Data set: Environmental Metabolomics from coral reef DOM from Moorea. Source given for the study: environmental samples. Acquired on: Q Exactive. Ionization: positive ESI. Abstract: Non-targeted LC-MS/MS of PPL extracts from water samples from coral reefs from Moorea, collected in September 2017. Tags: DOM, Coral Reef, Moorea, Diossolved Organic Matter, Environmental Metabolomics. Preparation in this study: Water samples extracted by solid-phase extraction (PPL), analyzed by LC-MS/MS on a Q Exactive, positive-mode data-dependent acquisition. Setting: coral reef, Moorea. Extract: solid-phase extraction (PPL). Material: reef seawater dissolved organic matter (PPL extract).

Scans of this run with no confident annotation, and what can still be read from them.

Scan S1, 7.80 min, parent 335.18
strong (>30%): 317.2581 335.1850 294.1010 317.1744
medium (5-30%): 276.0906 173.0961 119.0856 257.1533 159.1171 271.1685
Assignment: Reads as calcium adduct ion (CaC14H33NO3S+). Estimated probability 0.53.

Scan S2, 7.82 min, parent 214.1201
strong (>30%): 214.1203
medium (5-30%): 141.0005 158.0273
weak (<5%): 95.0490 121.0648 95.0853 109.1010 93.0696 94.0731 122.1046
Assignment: Low-mass fragments fit 121.0648 C8H9O+, 109.1010 C8H13+, 95.0853 C7H11+, 95.0490 C6H7O+. Formula: undetermined. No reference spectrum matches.

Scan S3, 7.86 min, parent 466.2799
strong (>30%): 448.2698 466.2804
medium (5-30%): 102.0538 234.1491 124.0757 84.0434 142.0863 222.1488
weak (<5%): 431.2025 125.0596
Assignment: Low-mass fragments fit 142.0863 C7H12NO2+, 124.0757 C7H10NO+. Formula: undetermined. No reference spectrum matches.
